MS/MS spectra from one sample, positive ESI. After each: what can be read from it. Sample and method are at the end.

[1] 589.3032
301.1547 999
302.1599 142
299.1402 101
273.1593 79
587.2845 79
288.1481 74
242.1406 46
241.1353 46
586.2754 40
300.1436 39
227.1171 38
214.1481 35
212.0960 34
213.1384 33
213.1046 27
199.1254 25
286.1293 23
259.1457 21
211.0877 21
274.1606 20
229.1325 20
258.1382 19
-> Ion C33H41N4O6+, likely [M+H]+ of C33H40N4O6; structure open. (p = 0.74). RT = 434 s.
Assigned peaks: m/z 301.1547 C17H21N2O3+; m/z 299.1402 C17H19N2O3+; m/z 241.1353 C15H17N2O+
Structure candidates for C33H40N4O6 [M+H]+, most likely first: CCC1=C(C)C(=Cc2[nH]c(Cc3[nH]c(C=C4NC(=O)C(CC)=C4C)c(C)c3CCC(=O)O)c(CCC(=O)O)c2C)NC1=O, p=25%; CCC1=C(C)C(=Cc2[nH]c(Cc3[nH]c(C=C4NC(=O)C(C)=C4CC)c(C)c3CCC(=O)O)c(CCC(=O)O)c2C)NC1=O, p=20%; CCC1=C(C)C(=O)N=C1Cc1[nH]c(Cc2[nH]c(CC3=NC(=O)C(C)=C3CC)c(C)c2CCC(=O)O)c(CCC(=O)O)c1C, p=6%; CCC1=C(C)C(=O)NC1=Cc1[nH]c(Cc2[nH]c(CC3=NC(=O)C(C)=C3CC)c(CCC(=O)O)c2C)c(C)c1CCC(=O)O, p=4%; none of these, p=45%

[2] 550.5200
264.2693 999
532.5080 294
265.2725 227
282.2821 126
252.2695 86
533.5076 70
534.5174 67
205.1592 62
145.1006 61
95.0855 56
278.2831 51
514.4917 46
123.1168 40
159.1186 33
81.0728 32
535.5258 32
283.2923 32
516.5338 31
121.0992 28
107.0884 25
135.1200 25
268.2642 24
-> A weak lead: Cer 35:2;O2, C35H67NO3, [M+H]+. (p = 0.55). RT = 540 s.
Assigned peaks: m/z 264.2693 C18H34N+; m/z 252.2695 C17H34N+; m/z 205.1592 C14H21O+; m/z 123.1168 C9H15+; m/z 95.0855 C7H11+

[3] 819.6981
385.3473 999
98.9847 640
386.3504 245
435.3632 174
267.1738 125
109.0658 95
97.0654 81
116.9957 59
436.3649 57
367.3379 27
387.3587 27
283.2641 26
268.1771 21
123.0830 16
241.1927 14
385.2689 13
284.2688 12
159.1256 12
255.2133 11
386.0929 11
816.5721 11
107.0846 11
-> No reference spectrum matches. No formula scored well. Small ions: 109.0658 C7H9O+, 97.0654 C6H9O+. RT = 519 s

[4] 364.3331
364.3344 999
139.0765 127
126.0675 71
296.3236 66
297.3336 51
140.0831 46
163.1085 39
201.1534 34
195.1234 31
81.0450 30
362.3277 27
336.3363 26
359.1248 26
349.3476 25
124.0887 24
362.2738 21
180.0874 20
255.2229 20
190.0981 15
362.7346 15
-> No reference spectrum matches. No formula scored well. Small ions: 163.1085 C6H15N2O3+, 139.0765 C8H11O2+, 81.0450 C4H5N2+. RT = 717 s

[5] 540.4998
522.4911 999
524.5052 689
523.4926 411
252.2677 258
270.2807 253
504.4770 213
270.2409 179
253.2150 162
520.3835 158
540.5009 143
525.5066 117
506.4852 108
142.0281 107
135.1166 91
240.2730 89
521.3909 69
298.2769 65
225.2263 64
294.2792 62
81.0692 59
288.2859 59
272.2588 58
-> The ion is C33H66NO4+. A better scan would help confirm this. RT = 474 s

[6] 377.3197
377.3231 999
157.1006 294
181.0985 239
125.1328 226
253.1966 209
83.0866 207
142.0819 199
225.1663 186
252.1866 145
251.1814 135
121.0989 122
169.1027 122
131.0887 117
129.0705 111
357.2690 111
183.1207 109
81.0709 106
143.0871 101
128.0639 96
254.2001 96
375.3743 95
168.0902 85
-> The ion is C28H41+. A better scan would help confirm this. RT = 494 s

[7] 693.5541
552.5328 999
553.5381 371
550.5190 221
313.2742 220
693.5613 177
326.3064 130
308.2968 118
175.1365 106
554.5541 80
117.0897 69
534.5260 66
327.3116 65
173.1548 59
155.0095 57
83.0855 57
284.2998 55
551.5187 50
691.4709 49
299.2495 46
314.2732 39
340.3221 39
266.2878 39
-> The ion is C37H78N2O7P+. Likely class: Organic phosphoric acids and derivatives. (p = 0.98). RT = 448 s.
Assigned peaks: m/z 693.5613 precursor; m/z 554.5541 C35H72NO3+; m/z 551.5187 C34H67N2O3+; m/z 550.5190 C35H68NO3+; m/z 534.5260 C35H68NO2+; m/z 326.3064 C20H40NO2+; m/z 313.2742 C19H37O3+; m/z 308.2968 C20H38NO+; m/z 173.1548 C10H21O2+; m/z 155.0095 C5H3N2O4+; m/z 83.0855 C6H11+

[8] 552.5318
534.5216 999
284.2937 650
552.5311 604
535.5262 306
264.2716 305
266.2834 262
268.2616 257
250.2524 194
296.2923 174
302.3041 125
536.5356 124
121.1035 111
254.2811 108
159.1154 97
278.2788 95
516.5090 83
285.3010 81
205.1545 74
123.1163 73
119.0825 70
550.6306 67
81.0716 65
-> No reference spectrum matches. No formula scored well. Neutral losses: H2O to 534.5216. Small ions: 119.0825 C4H11N2O2+. RT = 552 s

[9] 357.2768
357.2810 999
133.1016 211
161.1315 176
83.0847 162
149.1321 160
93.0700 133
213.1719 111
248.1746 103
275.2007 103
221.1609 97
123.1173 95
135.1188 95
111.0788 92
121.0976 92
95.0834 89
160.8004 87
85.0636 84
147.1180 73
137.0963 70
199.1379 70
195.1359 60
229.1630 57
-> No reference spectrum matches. No formula scored well. Small ions: 137.0963 C9H13O+, 133.1016 C10H13+, 123.1173 C9H15+, 121.0976 C4H13N2O2+, 93.0700 C7H9+. RT = 557 s

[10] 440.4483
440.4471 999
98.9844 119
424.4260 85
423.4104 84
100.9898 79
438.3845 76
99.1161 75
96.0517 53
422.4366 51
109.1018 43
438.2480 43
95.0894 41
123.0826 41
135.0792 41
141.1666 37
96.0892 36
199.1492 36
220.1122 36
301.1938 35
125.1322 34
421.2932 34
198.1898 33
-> Best ion formula, uncertain: C28H58NO2+. A better scan would help confirm this. RT = 541 s

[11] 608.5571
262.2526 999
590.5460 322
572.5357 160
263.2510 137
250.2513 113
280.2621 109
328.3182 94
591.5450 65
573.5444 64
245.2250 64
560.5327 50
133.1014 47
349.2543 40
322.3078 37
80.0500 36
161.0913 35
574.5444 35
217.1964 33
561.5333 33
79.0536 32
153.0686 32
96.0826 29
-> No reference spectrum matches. No formula scored well. Neutral losses: H2O to 590.5460, 2 H2O to 572.5357. RT = 555 s

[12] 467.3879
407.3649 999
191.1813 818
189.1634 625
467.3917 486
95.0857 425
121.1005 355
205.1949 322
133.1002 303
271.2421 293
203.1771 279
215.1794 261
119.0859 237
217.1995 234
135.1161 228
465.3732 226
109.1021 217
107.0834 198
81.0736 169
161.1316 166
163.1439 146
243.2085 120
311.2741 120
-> The ion is C32H51O2+. A better scan would help confirm this. RT = 473 s

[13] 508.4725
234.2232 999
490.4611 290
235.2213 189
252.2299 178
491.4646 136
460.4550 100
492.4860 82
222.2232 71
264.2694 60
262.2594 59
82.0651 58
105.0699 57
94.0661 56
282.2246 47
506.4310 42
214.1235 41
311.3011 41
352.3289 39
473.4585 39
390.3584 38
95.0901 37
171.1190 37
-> Ion C32H62NO3+, likely [M+H]+ of C32H61NO3; structure open. Likely class: Fatty Acyls. (p = 0.96). RT = 473 s.
Assigned peaks: m/z 264.2694 C18H34N+; m/z 234.2232 C16H28N+; m/z 222.2232 C15H28N+; m/z 105.0699 C8H9+; m/z 94.0661 C6H8N+; m/z 82.0651 C5H8N+

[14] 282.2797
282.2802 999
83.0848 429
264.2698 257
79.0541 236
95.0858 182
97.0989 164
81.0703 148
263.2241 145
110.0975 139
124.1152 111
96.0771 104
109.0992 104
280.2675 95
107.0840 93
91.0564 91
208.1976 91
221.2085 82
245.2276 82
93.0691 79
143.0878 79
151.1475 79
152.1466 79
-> The ion is C18H36NO+. RT = 423 s

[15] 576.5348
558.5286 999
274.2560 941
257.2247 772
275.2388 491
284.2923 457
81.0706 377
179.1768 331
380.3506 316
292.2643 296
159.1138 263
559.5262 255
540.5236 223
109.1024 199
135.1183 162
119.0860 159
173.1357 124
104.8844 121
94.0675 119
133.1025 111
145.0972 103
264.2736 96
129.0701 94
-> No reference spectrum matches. No formula scored well. Small ions: 159.1138 C7H15N2O2+, 145.0972 C6H13N2O2+, 129.0701 C10H9+, 119.0860 C9H11+, 81.0706 C6H9+. RT = 536 s

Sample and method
Organism: Homo sapiens
Acquired on: maXis
Preparation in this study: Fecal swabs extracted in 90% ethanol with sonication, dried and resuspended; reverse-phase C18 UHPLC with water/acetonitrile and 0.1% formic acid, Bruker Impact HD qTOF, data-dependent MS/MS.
Material: feces (swab extract)
Extract: 90% ethanol
Title: AMG 500 09202016
